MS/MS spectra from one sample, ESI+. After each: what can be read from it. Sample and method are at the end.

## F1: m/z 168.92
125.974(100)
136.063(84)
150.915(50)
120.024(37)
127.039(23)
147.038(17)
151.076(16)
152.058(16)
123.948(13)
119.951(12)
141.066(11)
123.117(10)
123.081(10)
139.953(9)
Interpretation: No confident formula. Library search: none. RT 20.1 min.

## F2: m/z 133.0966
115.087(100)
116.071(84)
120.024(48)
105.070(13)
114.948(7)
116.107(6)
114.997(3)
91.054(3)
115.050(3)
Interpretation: By mass alone: 116.071 C5H10NO2+, 115.087 C5H11N2O+. No confident formula. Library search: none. RT 21.3 min.

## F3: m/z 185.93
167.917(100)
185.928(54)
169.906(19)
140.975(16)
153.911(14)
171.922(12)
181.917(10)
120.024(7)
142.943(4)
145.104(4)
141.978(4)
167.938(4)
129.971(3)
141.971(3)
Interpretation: Likely inorganic or metal-containing ion. RT 19.2 min.

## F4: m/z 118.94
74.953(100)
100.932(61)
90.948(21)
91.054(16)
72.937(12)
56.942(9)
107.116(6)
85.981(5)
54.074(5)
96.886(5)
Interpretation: Likely inorganic or metal-containing ion. RT 20.6 min.

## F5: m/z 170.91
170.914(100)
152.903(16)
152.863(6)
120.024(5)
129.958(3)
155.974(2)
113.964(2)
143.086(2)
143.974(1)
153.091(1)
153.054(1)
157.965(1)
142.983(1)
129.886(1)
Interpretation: Likely inorganic or metal-containing ion. RT 20.7 min.

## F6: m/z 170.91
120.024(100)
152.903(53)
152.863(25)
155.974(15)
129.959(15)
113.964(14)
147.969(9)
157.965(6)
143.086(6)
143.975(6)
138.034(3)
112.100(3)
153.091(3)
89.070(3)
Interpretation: Likely inorganic or metal-containing ion. RT 21.2 min.

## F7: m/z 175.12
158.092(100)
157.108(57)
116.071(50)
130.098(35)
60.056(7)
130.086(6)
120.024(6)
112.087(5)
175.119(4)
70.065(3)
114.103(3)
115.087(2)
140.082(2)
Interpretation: By mass alone: 116.071 C5H10NO2+. No confident formula. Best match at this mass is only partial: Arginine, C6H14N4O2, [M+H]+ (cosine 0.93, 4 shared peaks). RT 21.4 min.

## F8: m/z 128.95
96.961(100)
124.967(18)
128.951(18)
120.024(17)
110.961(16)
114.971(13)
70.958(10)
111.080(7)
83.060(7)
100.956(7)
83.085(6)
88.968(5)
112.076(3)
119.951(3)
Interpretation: Likely inorganic or metal-containing ion. RT 19.9 min.

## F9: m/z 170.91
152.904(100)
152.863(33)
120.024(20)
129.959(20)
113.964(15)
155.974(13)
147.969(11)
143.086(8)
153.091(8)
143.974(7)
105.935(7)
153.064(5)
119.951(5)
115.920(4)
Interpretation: Likely inorganic or metal-containing ion. RT 19.1 min.

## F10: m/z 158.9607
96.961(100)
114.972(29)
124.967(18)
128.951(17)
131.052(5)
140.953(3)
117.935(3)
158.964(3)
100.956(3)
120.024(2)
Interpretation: Likely inorganic or metal-containing ion. RT 20.8 min.

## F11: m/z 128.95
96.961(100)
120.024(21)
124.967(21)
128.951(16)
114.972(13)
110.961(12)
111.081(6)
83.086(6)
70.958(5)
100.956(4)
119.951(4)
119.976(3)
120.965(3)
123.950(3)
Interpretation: Likely inorganic or metal-containing ion. RT 19.3 min.

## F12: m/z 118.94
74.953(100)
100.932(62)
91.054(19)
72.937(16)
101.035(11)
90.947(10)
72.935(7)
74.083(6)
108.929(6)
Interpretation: Likely inorganic or metal-containing ion. RT 19.3 min.

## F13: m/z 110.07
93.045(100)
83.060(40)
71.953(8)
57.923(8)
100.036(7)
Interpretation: By mass alone: 93.045 C5H5N2+, 83.060 C4H7N2+. No confident formula. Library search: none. RT 21.4 min.

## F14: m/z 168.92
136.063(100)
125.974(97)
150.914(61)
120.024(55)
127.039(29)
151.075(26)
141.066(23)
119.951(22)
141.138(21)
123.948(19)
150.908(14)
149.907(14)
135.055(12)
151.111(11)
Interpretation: No confident formula. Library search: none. RT 19.5 min.

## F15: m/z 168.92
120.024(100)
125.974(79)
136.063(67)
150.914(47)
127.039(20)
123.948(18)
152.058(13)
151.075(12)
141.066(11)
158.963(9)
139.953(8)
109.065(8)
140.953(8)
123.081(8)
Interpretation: No confident formula. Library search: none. RT 21.1 min.

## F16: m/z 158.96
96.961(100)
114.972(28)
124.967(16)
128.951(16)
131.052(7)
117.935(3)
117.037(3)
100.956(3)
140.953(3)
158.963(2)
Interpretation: Likely inorganic or metal-containing ion. RT 19.0 min.

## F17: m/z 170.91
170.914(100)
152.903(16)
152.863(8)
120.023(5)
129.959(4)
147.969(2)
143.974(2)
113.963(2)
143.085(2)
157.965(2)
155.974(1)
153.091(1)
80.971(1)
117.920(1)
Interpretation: Likely inorganic or metal-containing ion. RT 19.6 min.

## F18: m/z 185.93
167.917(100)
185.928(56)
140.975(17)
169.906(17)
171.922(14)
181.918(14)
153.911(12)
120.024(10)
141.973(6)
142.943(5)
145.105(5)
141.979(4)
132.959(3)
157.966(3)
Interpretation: Likely inorganic or metal-containing ion. RT 19.8 min.

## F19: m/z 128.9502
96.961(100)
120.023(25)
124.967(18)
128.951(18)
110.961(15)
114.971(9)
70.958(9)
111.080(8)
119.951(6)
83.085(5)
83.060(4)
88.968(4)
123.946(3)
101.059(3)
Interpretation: Likely inorganic or metal-containing ion. RT 20.5 min.

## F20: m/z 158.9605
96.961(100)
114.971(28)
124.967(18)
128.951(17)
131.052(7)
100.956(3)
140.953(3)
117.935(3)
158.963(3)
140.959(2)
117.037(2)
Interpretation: Likely inorganic or metal-containing ion. RT 19.6 min.

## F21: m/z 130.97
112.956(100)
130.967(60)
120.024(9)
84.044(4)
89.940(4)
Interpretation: Likely inorganic or metal-containing ion. RT 20.1 min.

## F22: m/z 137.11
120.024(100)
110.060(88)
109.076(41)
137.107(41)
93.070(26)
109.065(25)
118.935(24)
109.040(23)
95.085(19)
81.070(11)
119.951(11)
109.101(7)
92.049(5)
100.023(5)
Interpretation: No confident formula. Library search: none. RT 21.1 min.

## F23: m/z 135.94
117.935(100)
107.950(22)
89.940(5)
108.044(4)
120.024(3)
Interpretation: Likely inorganic or metal-containing ion. RT 20.7 min.

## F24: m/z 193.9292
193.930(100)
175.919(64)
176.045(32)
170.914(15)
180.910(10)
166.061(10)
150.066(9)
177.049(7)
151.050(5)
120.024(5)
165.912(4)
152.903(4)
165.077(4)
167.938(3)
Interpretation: Probably not a sample metabolite as such: iron adduct ion, FeC3H5NO3Cl+. RT 19.2 min.

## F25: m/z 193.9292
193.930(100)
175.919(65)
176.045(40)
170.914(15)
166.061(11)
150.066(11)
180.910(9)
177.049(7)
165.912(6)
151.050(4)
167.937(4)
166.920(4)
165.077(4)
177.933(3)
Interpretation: Probably not a sample metabolite as such: iron adduct ion, FeC3H5NO3Cl+. RT 20.4 min.

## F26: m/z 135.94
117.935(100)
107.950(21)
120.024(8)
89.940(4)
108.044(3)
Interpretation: Likely inorganic or metal-containing ion. RT 21.3 min.

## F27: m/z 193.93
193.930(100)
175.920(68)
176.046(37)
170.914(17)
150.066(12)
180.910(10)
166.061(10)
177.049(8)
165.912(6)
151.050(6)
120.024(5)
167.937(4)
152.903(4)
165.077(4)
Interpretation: Probably not a sample metabolite as such: iron adduct ion, FeC3H5NO3Cl+. RT 19.9 min.

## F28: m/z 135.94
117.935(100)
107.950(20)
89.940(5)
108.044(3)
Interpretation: Likely inorganic or metal-containing ion. RT 19.6 min.

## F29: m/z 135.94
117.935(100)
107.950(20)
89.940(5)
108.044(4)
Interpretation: Likely inorganic or metal-containing ion. RT 19.0 min.

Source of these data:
Source given for the study: environmental samples
Acquired on: LTQ Orbitrap Velos Pro
Sample metadata: microcosm type: abiotic; treatment: DBNPA biocide; health: hydraulic fracturing impacted; material: stream water; setting: Alex Branch stream; time: day 14
Dataset: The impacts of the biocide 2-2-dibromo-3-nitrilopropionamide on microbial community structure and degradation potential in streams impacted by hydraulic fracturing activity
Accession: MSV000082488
